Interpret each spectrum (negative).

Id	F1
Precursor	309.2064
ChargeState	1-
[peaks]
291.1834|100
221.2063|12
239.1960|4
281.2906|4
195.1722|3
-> Ion formula probably C18H29O4-. This scan alone may not settle the call. Some main peaks are unassigned, so the spectrum may be mixed. tR 37.2 min. Energy setting: 35.

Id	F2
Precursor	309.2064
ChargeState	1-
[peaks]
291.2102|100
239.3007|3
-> Ion formula probably C18H29O4-. This scan alone may not settle the call. Some main peaks are unassigned, so the spectrum may be mixed. tR 37.3 min. Energy setting: 35.

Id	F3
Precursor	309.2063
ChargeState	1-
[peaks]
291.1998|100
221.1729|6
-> Ion formula probably C18H29O4-. This scan alone may not settle the call. tR 37.3 min. Energy setting: 35.

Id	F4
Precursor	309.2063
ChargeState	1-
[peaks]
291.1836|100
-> Ion formula probably C18H29O4-. This scan alone may not settle the call. Some main peaks are unassigned, so the spectrum may be mixed. tR 37.3 min. Energy setting: 35.

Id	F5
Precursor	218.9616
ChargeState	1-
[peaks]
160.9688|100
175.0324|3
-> Ion formula probably C8H5Cl2O3-. Some main peaks are unassigned, so the spectrum may be mixed. tR 37.4 min. Energy setting: 35.

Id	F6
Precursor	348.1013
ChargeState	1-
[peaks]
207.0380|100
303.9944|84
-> Tentatively Ampicillin, CC1(C)SC2C(NC(=O)C(N)c3ccccc3)C(=O)N2C1C(=O)O or a related isomer (C16H19N3O4S, [M-H]-). This scan alone may not settle the call. Confidence 0.68. tR 37.4 min. Energy setting: 35.
Structure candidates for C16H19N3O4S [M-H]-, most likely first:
  Ampicillin, CC1(C)SC2C(NC(=O)C(N)c3ccccc3)C(=O)N2C1C(=O)O: 0.68
  Penicillin T, CC1(C)SC2C(NC(=O)Cc3ccc(N)cc3)C(=O)N2C1C(=O)O: 0.03
  other: 0.29

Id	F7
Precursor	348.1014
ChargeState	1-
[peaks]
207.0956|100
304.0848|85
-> Tentatively Ampicillin, CC1(C)SC2C(NC(=O)C(N)c3ccccc3)C(=O)N2C1C(=O)O or a related isomer (C16H19N3O4S, [M-H]-). This scan alone may not settle the call. Confidence 0.68. tR 37.4 min. Energy setting: 35.
Fragment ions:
  207.0956 C11H15N2S-
Structure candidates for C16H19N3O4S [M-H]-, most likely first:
  Ampicillin, CC1(C)SC2C(NC(=O)C(N)c3ccccc3)C(=O)N2C1C(=O)O: 0.68
  Penicillin T, CC1(C)SC2C(NC(=O)Cc3ccc(N)cc3)C(=O)N2C1C(=O)O: 0.03
  other: 0.29

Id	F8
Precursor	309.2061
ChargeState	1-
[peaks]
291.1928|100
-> Ion formula probably C18H29O4-. This scan alone may not settle the call. tR 37.5 min. Energy setting: 35.

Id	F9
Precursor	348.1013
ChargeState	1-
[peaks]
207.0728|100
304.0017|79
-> Tentatively Ampicillin, CC1(C)SC2C(NC(=O)C(N)c3ccccc3)C(=O)N2C1C(=O)O or a related isomer (C16H19N3O4S, [M-H]-). This scan alone may not settle the call. Confidence 0.68. tR 37.5 min. Energy setting: 35.
Structure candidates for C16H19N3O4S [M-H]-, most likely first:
  Ampicillin, CC1(C)SC2C(NC(=O)C(N)c3ccccc3)C(=O)N2C1C(=O)O: 0.68
  Penicillin T, CC1(C)SC2C(NC(=O)Cc3ccc(N)cc3)C(=O)N2C1C(=O)O: 0.03
  other: 0.29

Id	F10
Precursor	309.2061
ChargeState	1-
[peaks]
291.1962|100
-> Ion formula probably C18H29O4-. Confidence 0.85. tR 37.5 min. Energy setting: 35.
Fragment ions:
  291.1962 C18H27O3- (H2O lost)

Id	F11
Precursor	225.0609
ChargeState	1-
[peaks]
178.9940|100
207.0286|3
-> Ion formula probably C7H13O8-. Some main peaks are unassigned, so the spectrum may be mixed. tR 37.5 min. Energy setting: 35.

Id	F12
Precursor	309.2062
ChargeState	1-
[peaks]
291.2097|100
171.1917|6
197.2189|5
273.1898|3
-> Ion formula probably C18H29O4-. This scan alone may not settle the call. Some main peaks are unassigned, so the spectrum may be mixed. tR 37.5 min. Energy setting: 35.

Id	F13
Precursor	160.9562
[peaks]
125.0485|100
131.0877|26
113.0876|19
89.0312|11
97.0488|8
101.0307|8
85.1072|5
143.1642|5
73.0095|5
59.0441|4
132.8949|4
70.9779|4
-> The ion is C6H3Cl2O-. This scan alone may not settle the call. Some main peaks are unassigned, so the spectrum may be mixed. tR 38.0 min. Energy setting: 35.

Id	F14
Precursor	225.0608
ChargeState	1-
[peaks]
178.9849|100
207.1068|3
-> Ion formula probably C7H13O8-. Some main peaks are unassigned, so the spectrum may be mixed. tR 38.0 min. Energy setting: 35.

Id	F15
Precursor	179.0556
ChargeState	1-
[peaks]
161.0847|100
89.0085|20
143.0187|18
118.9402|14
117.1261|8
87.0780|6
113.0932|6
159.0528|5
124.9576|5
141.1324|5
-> Ion formula probably C6H11O6-. Another ion of the same compound would help confirm this. Some main peaks are unassigned, so the spectrum may be mixed. tR 38.0 min. Energy setting: 35.

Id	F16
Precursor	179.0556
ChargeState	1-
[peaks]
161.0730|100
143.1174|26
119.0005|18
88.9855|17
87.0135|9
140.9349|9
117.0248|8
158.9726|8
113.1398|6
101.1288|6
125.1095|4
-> Ion formula probably C6H11O6-. Another ion of the same compound would help confirm this. Some main peaks are unassigned, so the spectrum may be mixed. tR 38.1 min. Energy setting: 35.

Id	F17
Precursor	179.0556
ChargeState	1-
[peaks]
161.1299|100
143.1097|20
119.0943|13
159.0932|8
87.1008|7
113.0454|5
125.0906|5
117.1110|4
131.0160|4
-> Ion formula probably C6H11O6-. Another ion of the same compound would help confirm this. Some main peaks are unassigned, so the spectrum may be mixed. tR 38.1 min. Energy setting: 35.

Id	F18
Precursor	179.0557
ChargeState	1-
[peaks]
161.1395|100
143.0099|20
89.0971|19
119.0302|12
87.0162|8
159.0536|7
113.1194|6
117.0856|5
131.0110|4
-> Ion formula probably C6H11O6-. Another ion of the same compound would help confirm this. Some main peaks are unassigned, so the spectrum may be mixed. tR 38.1 min. Energy setting: 35.

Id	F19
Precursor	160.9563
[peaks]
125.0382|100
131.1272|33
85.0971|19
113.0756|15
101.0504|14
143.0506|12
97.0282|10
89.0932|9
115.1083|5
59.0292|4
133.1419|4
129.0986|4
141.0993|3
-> Ion formula probably C6H3Cl2O-. This scan alone may not settle the call. Some main peaks are unassigned, so the spectrum may be mixed. tR 38.3 min. Energy setting: 35.

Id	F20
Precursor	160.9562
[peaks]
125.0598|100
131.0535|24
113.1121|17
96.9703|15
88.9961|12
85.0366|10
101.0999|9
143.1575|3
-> Ion formula probably C6H3Cl2O-. This scan alone may not settle the call. Some main peaks are unassigned, so the spectrum may be mixed. tR 38.3 min. Energy setting: 35.

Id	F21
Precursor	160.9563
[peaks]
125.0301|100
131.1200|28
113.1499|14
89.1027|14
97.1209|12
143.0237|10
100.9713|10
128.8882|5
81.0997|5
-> Ion formula probably C6H3Cl2O-. This scan alone may not settle the call. Some main peaks are unassigned, so the spectrum may be mixed. tR 38.4 min. Energy setting: 35.

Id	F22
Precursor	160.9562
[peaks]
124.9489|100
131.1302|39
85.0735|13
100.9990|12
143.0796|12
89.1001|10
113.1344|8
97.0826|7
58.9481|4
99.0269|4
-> Ion formula probably C6H3Cl2O-. This scan alone may not settle the call. Some main peaks are unassigned, so the spectrum may be mixed. tR 38.4 min. Energy setting: 35.

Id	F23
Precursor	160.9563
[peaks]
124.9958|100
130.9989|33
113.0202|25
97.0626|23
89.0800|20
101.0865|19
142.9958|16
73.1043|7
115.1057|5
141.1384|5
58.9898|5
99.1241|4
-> Ion formula probably C6H3Cl2O-. Possibly formed in the source. Some main peaks are unassigned, so the spectrum may be mixed. tR 38.5 min. Energy setting: 35.

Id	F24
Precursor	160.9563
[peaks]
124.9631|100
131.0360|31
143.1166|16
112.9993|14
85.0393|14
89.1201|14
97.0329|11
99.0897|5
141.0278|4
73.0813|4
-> The ion is C6H3Cl2O-. Possibly formed in the source. Some main peaks are unassigned, so the spectrum may be mixed. tR 38.6 min. Energy setting: 35.

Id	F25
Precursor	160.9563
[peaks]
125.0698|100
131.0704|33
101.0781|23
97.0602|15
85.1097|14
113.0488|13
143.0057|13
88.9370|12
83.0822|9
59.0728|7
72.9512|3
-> Ion formula probably C6H3Cl2O-. This scan alone may not settle the call. Some main peaks are unassigned, so the spectrum may be mixed. tR 38.6 min. Energy setting: 35.

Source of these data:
Listed for the study as a whole: Jatropha curcas, blank sample
Acquired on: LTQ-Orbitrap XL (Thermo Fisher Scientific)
Run details: dev stage: stage 2; tissue: fruit; isolate: KDRI2022_SE15_JC0002; organism: Jatropha curcas
Project: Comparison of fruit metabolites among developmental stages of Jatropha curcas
